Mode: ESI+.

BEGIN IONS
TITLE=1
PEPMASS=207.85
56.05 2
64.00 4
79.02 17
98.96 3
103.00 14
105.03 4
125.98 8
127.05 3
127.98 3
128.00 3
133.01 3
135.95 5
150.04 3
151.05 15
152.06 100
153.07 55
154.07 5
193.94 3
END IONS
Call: Likely inorganic or metal-containing ion. A better scan would help confirm this. RT 31.8 min.

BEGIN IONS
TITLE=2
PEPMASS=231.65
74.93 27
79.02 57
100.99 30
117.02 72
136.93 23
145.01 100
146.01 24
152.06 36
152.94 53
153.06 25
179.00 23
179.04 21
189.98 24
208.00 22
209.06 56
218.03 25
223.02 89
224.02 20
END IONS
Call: Likely inorganic or metal-containing ion. A better scan would help confirm this. RT 31.8 min.

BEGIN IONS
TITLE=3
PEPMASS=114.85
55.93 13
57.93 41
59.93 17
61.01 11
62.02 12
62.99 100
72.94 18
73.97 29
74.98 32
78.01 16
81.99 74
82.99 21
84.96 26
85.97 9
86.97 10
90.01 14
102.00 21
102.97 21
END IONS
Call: Likely inorganic or metal-containing ion. RT 31.8 min.

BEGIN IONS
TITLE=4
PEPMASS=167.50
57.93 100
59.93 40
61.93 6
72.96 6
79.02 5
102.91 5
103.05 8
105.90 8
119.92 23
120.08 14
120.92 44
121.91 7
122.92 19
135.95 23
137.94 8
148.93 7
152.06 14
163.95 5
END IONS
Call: Likely inorganic or metal-containing ion. RT 31.8 min.

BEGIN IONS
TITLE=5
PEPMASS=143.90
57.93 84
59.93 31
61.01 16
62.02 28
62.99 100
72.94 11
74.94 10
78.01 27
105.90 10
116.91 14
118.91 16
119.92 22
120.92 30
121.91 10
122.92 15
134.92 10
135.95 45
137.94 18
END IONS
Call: Likely inorganic or metal-containing ion. RT 31.8 min.

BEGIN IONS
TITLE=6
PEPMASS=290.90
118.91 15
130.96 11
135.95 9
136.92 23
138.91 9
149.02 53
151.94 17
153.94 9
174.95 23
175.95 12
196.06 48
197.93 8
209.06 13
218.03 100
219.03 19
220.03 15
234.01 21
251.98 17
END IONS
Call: Likely inorganic or metal-containing ion. A better scan would help confirm this. RT 31.8 min.

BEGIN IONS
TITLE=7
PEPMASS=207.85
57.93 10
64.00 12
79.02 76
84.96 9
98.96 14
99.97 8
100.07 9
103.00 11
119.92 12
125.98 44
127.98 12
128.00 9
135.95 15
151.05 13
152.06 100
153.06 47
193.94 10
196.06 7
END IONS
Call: Likely inorganic or metal-containing ion. A better scan would help confirm this. RT 31.8 min.

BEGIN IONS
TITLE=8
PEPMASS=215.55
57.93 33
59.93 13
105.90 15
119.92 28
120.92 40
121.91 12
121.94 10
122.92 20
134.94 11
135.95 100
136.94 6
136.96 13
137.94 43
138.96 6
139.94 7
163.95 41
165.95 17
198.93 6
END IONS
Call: Likely inorganic or metal-containing ion. RT 31.8 min.

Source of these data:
Species: Brachypodium distachyon
Mass spectrometer: TripleTOF 6600
Preparation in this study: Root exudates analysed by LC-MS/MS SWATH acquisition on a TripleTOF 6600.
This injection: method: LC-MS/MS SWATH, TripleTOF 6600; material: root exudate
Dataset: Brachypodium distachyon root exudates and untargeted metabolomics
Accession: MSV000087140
